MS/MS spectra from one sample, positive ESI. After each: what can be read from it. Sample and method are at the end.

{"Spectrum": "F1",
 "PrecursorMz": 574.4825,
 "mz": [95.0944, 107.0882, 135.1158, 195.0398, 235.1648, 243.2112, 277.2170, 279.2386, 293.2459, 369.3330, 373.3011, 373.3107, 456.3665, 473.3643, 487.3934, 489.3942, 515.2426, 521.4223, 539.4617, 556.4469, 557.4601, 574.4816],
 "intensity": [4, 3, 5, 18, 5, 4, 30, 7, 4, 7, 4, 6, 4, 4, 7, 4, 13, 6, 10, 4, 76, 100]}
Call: Tentative composition C36H64NO4+. Estimated probability 0.76. It comes off at 3.8 min.
Annotated peaks: 243.2112 C18H27+ | 277.2170 C18H29O2+ | 373.3107 C25H41O2+ | 473.3643 C30H49O4+ | 489.3942 C31H53O4+ (C5H11N lost) | 557.4601 C36H61O4+ (NH3 lost) | 574.4816 C36H64NO4+ (precursor)

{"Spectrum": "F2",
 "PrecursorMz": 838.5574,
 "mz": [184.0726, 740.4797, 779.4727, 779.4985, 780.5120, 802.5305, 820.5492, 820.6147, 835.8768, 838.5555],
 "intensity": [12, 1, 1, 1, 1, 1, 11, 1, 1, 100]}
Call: Ion C46H81NO10P+, likely [M+H]+ of C46H80NO10P; structure open. Likely class: Glycerophospholipids. Estimated probability 0.78. It comes off at 3.9 min.
Annotated peaks: 184.0726 C5H15NO4P+ | 820.5492 C46H79NO9P+ (H2O lost) | 838.5555 C46H81NO10P+ (precursor)

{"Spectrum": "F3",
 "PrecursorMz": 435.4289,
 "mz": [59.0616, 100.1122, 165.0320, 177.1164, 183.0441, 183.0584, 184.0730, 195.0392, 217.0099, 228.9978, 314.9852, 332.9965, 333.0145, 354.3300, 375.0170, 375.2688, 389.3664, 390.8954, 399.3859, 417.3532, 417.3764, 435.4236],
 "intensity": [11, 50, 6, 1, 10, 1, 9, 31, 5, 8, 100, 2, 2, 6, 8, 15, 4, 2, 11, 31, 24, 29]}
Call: Low-mass fragments fit 100.1122 C6H14N+, 59.0616 C2H7N2+. It comes off at 4.0 min.

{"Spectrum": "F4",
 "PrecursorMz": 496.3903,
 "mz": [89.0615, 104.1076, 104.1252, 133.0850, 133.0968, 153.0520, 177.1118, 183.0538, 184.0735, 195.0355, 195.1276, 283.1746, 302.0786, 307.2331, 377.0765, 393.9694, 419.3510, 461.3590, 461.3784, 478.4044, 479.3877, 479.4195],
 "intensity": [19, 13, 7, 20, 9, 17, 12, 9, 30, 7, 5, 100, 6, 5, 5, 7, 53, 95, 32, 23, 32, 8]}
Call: Low-mass fragments fit 133.0968 C5H13N2O2+, 104.1076 C5H14NO+. It comes off at 4.0 min.

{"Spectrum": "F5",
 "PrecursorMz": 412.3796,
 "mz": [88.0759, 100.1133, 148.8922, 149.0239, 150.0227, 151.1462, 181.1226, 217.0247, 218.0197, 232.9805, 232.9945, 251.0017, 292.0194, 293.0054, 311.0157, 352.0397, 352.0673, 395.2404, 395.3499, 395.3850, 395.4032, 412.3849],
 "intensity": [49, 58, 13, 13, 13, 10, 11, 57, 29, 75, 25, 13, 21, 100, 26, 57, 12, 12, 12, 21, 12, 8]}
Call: Low-mass fragments fit 100.1133 C6H14N+, 88.0759 C4H10NO+. It comes off at 4.1 min.

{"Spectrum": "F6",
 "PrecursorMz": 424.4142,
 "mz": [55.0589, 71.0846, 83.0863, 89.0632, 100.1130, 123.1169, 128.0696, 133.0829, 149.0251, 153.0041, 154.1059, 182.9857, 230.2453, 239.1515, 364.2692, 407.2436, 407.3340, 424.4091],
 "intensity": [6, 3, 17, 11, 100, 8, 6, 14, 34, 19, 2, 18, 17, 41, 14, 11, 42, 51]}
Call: Low-mass fragments fit 123.1169 C9H15+, 100.1130 C6H14N+, 83.0863 C6H11+. It comes off at 4.2 min.

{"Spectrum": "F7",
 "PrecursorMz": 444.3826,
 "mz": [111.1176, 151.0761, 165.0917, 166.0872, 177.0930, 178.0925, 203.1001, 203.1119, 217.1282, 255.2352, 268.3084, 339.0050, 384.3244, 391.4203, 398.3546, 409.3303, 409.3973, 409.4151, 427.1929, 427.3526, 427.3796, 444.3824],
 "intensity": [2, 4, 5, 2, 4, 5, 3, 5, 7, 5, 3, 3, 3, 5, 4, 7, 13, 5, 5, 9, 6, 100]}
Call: Tentative composition C29H50NO2+. Another ion of the same compound would help confirm this. It comes off at 4.2 min.

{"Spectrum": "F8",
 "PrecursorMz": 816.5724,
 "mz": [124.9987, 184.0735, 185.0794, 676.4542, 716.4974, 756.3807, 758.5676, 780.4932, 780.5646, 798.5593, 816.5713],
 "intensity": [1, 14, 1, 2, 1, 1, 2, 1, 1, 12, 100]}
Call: Tentative composition C44H83NO10P+. The call may need more than this one scan. Estimated probability 0.67. It comes off at 4.3 min.
Annotated peaks: 184.0735 C5H15NO4P+ | 676.4542 C35H67NO9P+ | 758.5676 C42H81NO8P+ (C2H2O2 lost) | 816.5713 C44H83NO10P+ (precursor)

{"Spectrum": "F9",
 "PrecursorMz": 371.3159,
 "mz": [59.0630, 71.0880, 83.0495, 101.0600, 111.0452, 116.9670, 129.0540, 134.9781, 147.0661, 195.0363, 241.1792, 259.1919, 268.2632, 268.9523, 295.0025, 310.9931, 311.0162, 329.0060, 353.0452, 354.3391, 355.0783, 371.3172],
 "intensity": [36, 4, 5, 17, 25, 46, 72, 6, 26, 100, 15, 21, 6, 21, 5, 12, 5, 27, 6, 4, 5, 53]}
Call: Tentative composition C22H43O4+. Another ion of the same compound would help confirm this. It comes off at 4.3 min.

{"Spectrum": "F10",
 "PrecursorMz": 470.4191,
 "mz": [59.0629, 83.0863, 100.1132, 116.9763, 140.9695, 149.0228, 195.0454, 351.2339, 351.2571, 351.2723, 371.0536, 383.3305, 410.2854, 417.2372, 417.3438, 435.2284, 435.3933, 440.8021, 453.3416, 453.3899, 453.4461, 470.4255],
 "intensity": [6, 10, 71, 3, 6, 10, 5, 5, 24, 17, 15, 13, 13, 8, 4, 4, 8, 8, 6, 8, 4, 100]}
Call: Tentative composition C28H56NO4+. It comes off at 4.3 min.

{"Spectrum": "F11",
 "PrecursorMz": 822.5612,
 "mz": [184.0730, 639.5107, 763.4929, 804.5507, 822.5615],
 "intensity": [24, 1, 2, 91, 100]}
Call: Likely the lipid PC 38:6;O (C46H80NO9P, [M+H]+). Estimated probability 0.83. It comes off at 4.5 min.
Annotated peaks: 184.0730 C5H15NO4P+ | 804.5507 C46H79NO8P+ (H2O lost) | 822.5615 C46H81NO9P+ (precursor)

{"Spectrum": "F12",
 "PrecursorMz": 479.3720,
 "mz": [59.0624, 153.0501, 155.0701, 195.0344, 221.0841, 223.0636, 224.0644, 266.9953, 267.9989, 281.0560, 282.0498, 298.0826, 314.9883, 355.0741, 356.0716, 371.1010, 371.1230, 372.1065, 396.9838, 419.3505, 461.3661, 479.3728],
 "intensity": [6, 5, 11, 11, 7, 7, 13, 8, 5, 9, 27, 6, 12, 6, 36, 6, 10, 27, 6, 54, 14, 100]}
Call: Tentative composition C29H51O5+. The call may need more than this one scan. It comes off at 4.5 min.

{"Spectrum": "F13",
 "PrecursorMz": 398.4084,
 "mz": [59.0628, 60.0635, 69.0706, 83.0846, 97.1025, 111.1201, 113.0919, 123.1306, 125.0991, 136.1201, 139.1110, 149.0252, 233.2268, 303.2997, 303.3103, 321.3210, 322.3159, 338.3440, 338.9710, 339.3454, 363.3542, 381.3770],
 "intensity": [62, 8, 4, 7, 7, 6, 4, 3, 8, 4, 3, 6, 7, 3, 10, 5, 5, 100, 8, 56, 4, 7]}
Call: Low-mass fragments fit 97.1025 C7H13+, 83.0846 C6H11+. It comes off at 4.6 min.

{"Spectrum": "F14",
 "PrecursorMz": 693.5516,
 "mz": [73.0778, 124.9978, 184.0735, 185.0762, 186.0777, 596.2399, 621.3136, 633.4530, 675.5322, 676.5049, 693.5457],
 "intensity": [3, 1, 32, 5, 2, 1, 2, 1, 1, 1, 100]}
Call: Candidate ion formulas, none certain: C37H78N2O7P+, score 0.13. It comes off at 4.9 min.

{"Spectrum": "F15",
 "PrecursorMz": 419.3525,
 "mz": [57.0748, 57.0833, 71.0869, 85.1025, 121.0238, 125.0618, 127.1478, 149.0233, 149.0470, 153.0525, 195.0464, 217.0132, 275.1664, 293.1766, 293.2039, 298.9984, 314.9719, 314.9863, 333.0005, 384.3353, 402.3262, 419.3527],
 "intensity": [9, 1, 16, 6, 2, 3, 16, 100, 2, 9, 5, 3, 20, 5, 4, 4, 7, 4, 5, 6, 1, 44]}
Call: Low-mass fragments fit 127.1478 C9H19+, 85.1025 C6H13+. It comes off at 5.1 min.

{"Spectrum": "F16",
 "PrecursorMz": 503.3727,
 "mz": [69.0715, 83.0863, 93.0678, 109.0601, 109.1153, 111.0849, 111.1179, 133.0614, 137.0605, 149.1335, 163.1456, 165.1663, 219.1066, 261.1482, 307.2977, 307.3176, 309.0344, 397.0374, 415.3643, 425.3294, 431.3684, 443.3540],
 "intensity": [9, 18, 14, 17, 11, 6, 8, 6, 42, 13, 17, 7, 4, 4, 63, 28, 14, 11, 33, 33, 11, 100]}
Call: Tentative composition C31H51O5+. It comes off at 5.2 min.

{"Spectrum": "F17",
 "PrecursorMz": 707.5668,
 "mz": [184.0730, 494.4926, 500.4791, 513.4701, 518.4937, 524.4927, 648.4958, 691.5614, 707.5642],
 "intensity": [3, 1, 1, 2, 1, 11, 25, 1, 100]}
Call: Candidate ion formulas, none certain: C38H80N2O7P+, score 0.11. Mass differences fit C3H9N to 648.4958. It comes off at 5.4 min.

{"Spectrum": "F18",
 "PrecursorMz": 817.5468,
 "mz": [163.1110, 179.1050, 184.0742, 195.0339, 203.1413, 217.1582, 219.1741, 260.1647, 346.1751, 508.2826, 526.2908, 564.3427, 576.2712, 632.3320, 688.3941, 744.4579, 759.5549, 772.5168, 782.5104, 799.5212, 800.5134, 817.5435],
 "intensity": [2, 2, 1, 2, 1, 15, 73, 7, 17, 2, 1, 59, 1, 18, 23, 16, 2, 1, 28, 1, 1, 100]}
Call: Ion C48H73N4O7+, likely [M+NH4]+ of C48H69N3O7; structure open. Likely class: Benzene and substituted derivatives. Estimated probability 0.74. It comes off at 5.4 min.
Annotated peaks: 219.1741 C15H23O+ | 260.1647 C16H22NO2+ | 564.3427 C33H46N3O5+ | 632.3320 C36H46N3O7+ | 688.3941 C40H54N3O7+ | 744.4579 C44H62N3O7+ (C4H11N lost) | 782.5104 C48H68N3O6+ (H2O + NH3 lost) | 817.5435 C48H73N4O7+ (precursor)
Chance of each structure for C48H69N3O7 [M+NH4]+: CC(C)(C)c1cc(Cn2c(=O)n(Cc3cc(C(C)(C)C)c(O)c(C(C)(C)C)c3)c(=O)n(C(O)c3cc(C(C)(C)C)c(O)c(C(C)(C)C)c3)c2=O)cc(C(C)(C)C)c1O (in silico) (0.12) | CC(C)(C)c1cc(Cn2c(=O)n(Cc3cc(C(C)(C)C)c(O)c(C(C)(C)C)c3)c(=O)n(Cc3cc(C(C)(C)C)c(O)c(C(C)(C)CO)c3)c2=O)cc(C(C)(C)C)c1O (in silico) (0.04) | something else (0.84)

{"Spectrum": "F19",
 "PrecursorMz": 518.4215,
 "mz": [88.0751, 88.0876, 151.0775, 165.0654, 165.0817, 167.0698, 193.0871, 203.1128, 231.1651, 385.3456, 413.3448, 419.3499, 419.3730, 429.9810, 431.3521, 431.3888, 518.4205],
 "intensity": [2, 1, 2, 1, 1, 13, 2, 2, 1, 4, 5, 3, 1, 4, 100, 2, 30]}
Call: Candidate ion formulas, none certain: C32H56NO4+, score 0.42. It comes off at 5.5 min.

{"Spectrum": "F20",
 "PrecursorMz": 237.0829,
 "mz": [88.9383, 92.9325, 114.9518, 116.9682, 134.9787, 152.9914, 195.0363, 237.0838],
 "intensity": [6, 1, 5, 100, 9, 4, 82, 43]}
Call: Likely calcium adduct ion: CaC8H21O3S+. Estimated probability 0.93. It comes off at 5.6 min.

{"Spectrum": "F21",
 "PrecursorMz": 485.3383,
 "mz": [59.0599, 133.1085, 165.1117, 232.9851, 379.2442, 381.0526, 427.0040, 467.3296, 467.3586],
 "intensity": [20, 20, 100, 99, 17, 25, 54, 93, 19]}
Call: Ion formula C29H50KO3+; adduct and structure open. Another ion of the same compound would help confirm this. It comes off at 5.6 min.

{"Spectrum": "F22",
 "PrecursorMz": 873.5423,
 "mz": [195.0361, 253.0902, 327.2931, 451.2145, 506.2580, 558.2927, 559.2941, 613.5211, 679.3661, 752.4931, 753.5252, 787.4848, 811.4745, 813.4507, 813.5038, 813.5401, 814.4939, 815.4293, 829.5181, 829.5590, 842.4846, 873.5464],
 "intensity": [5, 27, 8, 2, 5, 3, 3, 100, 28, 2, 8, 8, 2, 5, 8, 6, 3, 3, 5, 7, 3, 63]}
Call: Tentative composition C46H82O13P+. Another ion of the same compound would help confirm this. Estimated probability 0.82. It comes off at 5.6 min.
Annotated peaks: 613.5211 C40H69O4+ | 753.5252 C39H78O11P+ | 829.5590 C45H82O11P+ (CO2 lost) | 873.5464 C46H82O13P+ (precursor)

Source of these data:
Sample origin: Homo sapiens
Study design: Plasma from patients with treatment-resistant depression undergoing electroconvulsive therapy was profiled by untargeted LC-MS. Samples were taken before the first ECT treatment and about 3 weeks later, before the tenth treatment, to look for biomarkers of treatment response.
Time: about 3 weeks, before tenth ECT
Material: blood plasma
Clinical group: treatment-resistant depression
Method: QTOF positive mode
Treatment: electroconvulsive therapy
Study: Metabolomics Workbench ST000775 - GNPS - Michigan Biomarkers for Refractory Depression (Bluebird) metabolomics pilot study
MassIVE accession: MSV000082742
